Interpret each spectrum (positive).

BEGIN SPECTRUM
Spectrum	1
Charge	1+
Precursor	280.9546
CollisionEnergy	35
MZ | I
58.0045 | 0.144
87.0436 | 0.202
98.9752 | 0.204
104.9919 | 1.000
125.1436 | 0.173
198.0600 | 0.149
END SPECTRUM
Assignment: Candidate ion formulas, none certain: C6H7N2O5P2S+ (score 0.10, explains 74%). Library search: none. Observed at 621 s.

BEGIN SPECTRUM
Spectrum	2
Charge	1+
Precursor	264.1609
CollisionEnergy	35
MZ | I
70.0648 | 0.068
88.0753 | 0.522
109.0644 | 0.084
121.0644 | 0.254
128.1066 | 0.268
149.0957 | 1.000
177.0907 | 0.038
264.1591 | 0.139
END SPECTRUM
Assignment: By mass alone: 149.0957 C10H13O+, 128.1066 C7H14NO+, 121.0644 C8H9O+, 109.0644 C7H9O+, 88.0753 C4H10NO+, 70.0648 C4H8N+. No confident formula. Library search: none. Observed at 607 s.

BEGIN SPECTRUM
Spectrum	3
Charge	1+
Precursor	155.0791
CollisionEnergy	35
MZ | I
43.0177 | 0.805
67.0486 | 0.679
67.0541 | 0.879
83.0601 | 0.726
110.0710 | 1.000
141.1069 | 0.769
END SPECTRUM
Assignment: Composition C5H12N2NaO2+; not identified further. Another ion of the same compound would help confirm this. Observed at 562 s.

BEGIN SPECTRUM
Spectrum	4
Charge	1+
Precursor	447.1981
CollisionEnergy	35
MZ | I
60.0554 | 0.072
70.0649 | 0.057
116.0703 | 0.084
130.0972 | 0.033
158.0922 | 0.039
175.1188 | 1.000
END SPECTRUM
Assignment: By mass alone: 116.0703 C5H10NO2+, 70.0649 C4H8N+. No confident formula. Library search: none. Observed at 558 s.

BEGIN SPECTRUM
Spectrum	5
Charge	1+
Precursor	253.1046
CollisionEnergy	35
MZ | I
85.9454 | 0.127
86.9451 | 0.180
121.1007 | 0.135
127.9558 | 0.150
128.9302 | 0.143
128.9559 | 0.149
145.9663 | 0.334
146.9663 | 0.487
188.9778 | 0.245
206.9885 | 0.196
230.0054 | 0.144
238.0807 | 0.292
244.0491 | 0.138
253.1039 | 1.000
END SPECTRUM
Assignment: By mass alone: 121.1007 C9H13+. No confident formula. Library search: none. Observed at 801 s.

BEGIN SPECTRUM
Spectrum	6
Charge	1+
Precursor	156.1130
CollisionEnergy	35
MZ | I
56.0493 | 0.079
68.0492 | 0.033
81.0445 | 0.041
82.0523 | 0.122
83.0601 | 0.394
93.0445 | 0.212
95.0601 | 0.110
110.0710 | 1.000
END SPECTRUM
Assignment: Likely formula C7H13N3O ([M+H]+, ion C7H14N3O+). Estimated probability 0.87. The spectrum may be mixed. Observed at 548 s.
Annotated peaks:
- 56.0493 C3H6N+
- 81.0445 C4H5N2+
- 83.0601 C4H7N2+
- 93.0445 C5H5N2+
- 95.0601 C5H7N2+
- 110.0710 C5H8N3+

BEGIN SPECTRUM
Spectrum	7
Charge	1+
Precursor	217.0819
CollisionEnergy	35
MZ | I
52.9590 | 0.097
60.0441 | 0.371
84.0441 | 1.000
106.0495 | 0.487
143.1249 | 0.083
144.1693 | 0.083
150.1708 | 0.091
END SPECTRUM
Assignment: [M+H]+ of C8H12N2O5; a weak lead is O=C1CCC(C(=O)NC(CO)C(=O)O)N1 or something close to it. Class: Carboxylic acids and derivatives. Estimated probability 0.55. The spectrum may be mixed. Observed at 553 s.
Candidates, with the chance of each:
- O=C1CCC(C(=O)NC(CO)C(=O)O)N1 as [M+H]+ (55%)
- H-glu-ser-oh, NC(CCC(=O)O)C(=O)NC(CO)C(=O)O as [M+H-H2O]+ (9%)
- other (36%)
Annotated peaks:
- 60.0441 C2H6NO+
- 84.0441 C4H6NO+
- 106.0495 C3H8NO3+

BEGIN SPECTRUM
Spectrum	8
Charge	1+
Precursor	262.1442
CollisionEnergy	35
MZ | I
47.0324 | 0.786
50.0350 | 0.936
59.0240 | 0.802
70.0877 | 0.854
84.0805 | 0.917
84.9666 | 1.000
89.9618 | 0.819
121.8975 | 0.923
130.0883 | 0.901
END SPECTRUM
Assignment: Best ion formula, uncertain: C15H20NO3+. This scan alone may not settle the call. Some main peaks are unassigned, so the spectrum may be mixed. Observed at 900 s.

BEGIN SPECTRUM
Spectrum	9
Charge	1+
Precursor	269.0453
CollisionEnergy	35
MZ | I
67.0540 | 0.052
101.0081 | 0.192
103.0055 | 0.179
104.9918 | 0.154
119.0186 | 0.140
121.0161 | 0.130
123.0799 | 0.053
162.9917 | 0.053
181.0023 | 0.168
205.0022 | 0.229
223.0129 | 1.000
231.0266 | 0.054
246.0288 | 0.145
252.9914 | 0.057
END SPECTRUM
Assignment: By mass alone: 123.0799 C8H11O+, 67.0540 C5H7+. No confident formula. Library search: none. The spectrum may be mixed. Observed at 590 s.

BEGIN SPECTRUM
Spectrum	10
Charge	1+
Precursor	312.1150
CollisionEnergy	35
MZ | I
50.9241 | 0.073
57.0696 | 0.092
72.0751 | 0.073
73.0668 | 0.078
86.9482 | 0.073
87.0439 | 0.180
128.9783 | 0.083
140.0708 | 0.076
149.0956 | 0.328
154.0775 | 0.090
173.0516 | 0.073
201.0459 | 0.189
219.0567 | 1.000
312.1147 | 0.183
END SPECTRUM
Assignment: By mass alone: 87.0439 C4H7O2+, 57.0696 C4H9+. Candidate ion formulas, none certain: C18H19NO2P+ (score 0.75, explains 58%); C19H19ClNO+ (score 0.25, explains 50%). The first would be C18H18NO2P as [M+H]+. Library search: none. Observed at 880 s.

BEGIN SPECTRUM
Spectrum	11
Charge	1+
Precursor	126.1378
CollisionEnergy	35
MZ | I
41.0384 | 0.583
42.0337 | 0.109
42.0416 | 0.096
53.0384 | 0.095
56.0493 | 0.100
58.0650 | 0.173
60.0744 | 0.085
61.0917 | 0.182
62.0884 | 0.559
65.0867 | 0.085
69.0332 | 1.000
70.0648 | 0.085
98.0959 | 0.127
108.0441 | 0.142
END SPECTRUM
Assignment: No confident formula. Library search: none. Observed at 611 s.

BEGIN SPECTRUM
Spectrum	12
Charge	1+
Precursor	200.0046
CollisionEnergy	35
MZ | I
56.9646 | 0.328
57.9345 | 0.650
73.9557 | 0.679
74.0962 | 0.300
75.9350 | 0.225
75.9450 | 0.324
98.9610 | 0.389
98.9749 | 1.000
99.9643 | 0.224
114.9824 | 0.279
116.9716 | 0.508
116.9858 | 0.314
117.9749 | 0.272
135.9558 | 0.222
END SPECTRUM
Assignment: Likely inorganic or metal-containing ion. Estimated probability 0.80. The spectrum may be mixed. Observed at 609 s.

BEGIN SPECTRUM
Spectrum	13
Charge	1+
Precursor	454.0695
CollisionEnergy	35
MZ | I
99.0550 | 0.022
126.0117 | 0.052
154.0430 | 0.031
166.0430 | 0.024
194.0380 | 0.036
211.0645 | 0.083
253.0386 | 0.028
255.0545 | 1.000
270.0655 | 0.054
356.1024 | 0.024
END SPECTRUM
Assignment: Best ion formula, uncertain: C13H20N5O9S2+. Estimated probability 0.61. Observed at 545 s.
Candidates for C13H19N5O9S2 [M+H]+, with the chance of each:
- SQ 26, CC(NS(=O)(=O)O)C(NC(=O)C(=NOC(C)(C)C(=O)O)c1csc(N)n1)C(=O)O (30%)
- other (70%)
Annotated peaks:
- 126.0117 C4H4N3S+
- 211.0645 C8H11N4OS+
- 255.0545 C9H11N4O3S+
- 270.0655 C9H12N5O3S+

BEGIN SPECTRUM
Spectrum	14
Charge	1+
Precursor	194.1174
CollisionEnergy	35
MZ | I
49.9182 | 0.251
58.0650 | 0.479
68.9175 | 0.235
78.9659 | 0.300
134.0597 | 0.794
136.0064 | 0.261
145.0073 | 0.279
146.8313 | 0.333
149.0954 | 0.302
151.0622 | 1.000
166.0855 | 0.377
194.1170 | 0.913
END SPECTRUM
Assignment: Neutral losses: C2H4 to 166.0855, CH3NO to 149.0954. By mass alone: 149.0954 C10H13O+, 58.0650 C3H8N+. No confident formula. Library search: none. Observed at 896 s.

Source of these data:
Sample origin: Homo sapiens
MS platform: Thermo Orbitrap Fusion Lumos Tribrid
This injection: clinical group: leukemia, long-term responder to CD19 CAR T therapy; method: HILIC positive; treatment: CD19 CAR T cell therapy; time: day 28 after CAR T infusion; material: bone marrow serum; sample source: Bone marrow serum
Data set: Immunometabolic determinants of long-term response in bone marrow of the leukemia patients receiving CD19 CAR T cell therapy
